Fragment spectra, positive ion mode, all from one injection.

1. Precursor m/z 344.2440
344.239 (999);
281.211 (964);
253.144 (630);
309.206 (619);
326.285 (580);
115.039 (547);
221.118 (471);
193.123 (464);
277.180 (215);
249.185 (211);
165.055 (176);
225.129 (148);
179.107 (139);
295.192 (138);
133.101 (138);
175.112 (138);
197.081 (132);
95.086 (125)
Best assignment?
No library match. Tentative formulas, best first: C18H34NO5+ (score 0.15, explains 61%). Mass differences fit H2O + NH3 to 309.206. By mass alone: 133.101 C10H13+, 115.039 C5H7O3+, 95.086 C7H11+. Elutes at 9.9 min.

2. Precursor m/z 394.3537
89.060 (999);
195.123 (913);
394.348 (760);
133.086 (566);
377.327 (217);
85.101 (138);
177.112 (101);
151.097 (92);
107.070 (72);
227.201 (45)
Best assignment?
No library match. No formula scored well. Mass differences fit NH3 to 377.327. By mass alone: 151.097 C6H15O4+, 133.086 C6H13O3+, 107.070 C4H11O3+, 89.060 C4H9O2+, 85.101 C6H13+. Elutes at 11.0 min.

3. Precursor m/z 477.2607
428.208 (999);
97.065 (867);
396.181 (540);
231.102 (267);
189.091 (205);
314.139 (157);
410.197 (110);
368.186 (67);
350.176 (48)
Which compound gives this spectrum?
Tentative composition C25H37N2O7+. Another ion of the same compound would help confirm this. Elutes at 9.6 min.

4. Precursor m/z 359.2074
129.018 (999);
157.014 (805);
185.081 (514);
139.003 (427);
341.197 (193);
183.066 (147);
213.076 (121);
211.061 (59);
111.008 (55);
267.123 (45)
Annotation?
Ion C18H31O7+, likely [M+H]+ of C18H30O7; structure open. A better scan would help confirm this. Elutes at 9.4 min.

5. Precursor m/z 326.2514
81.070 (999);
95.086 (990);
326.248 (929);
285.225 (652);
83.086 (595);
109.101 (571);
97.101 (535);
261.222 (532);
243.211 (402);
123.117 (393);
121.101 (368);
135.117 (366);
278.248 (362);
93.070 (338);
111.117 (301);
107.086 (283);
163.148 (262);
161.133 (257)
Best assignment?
Tentative composition C19H36NOS+. Another ion of the same compound would help confirm this. Elutes at 10.8 min.

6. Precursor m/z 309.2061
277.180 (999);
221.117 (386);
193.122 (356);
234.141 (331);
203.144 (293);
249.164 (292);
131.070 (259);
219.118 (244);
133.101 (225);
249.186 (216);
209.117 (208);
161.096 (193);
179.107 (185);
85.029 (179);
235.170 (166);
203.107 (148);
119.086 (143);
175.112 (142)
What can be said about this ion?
Tentative composition C18H29O4+. Elutes at 10.6 min.

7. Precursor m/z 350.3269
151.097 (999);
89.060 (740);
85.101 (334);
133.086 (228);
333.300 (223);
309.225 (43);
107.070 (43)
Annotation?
Tentatively 2-[2-(2-tridecoxyethoxy)ethoxy]ethanol, CCCCCCCCCCCCCOCCOCCOCCO or a related isomer (C19H40O4, [M+NH4]+). Elutes at 10.9 min.
Candidates for C19H40O4 [M+NH4]+, with the chance of each: 0.57 2-[2-(2-tridecoxyethoxy)ethoxy]ethanol, CCCCCCCCCCCCCOCCOCCOCCO | 0.43 other

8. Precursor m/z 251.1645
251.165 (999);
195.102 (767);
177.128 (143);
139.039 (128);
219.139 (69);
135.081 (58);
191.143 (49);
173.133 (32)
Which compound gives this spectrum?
Tentatively 3,5-Di-Tert-Butyl-4-Hydroxybenzoic Acid, CC(C)(C)c1cc(C(=O)O)cc(C(C)(C)C)c1O (C15H22O3, [M+H]+). Elutes at 9.7 min.
Candidates for C15H22O3 [M+H]+, with the chance of each: 0.54 3,5-Di-Tert-Butyl-4-Hydroxybenzoic Acid, CC(C)(C)c1cc(C(=O)O)cc(C(C)(C)C)c1O | 0.46 other

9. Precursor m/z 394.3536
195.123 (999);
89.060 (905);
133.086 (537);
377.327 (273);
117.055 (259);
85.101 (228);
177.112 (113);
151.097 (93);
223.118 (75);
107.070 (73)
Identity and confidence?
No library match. No formula scored well. Mass differences fit NH3 to 377.327. By mass alone: 133.086 C6H13O3+, 117.055 C5H9O3+, 107.070 C4H11O3+, 89.060 C4H9O2+, 85.101 C6H13+. Elutes at 10.9 min.

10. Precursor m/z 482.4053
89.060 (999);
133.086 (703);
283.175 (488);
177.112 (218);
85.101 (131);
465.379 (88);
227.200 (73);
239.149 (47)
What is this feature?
Ion C25H56NO7+, likely [M+NH4]+ of C25H52O7; structure open. Elutes at 11.0 min.
Candidates for C25H52O7 [M+NH4]+, with the chance of each: 0.27 CCCCCCCCCCCCCOCCOCCOCCOCCOCCOCCO | 0.08 CCCCCCCCCCCC(C)OCCOCCOCCOCCOCCOCCO (in silico) | 0.65 other

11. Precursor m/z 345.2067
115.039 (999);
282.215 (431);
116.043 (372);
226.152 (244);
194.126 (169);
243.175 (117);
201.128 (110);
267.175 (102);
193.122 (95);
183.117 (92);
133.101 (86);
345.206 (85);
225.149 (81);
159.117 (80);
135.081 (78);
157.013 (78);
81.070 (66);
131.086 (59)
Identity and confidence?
Tentative composition C21H29O4+. Elutes at 9.9 min.

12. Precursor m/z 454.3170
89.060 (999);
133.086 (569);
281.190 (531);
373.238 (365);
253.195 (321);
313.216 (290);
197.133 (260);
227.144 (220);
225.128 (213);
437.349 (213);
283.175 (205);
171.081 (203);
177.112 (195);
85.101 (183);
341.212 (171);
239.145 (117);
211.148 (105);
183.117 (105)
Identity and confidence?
Tentative composition C25H44NO6+. Elutes at 10.6 min.

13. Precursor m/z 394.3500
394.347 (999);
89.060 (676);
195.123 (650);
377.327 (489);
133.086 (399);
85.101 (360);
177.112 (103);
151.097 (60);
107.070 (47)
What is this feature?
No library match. No formula scored well. By mass alone: 133.086 C6H13O3+, 107.070 C4H11O3+, 89.060 C4H9O2+, 85.101 C6H13+. Elutes at 10.8 min.

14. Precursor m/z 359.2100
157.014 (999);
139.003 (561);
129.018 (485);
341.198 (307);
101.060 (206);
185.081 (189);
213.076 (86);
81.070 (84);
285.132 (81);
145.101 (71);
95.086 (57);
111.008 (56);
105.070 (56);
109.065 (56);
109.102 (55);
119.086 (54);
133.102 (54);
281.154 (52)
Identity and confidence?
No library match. No formula scored well. By mass alone: 157.014 C6H5O5+, 145.101 C11H13+, 129.018 C5H5O4+, 111.008 C5H3O3+, 105.070 C8H9+, 101.060 C5H9O2+, 95.086 C7H11+, 81.070 C6H9+. Elutes at 9.6 min.

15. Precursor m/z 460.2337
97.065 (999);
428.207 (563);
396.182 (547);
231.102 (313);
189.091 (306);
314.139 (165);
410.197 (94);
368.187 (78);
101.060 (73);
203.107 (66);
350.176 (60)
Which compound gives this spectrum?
Ion C25H34NO7+, likely [M+H]+ of C25H33NO7; structure open. Elutes at 9.6 min.

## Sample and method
Source given for the study: environmental samples
Mass spectrometer: Q Exactive
Material: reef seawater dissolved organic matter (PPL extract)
Setting: coral reef, Moorea
Extract: solid-phase extraction (PPL)
Project: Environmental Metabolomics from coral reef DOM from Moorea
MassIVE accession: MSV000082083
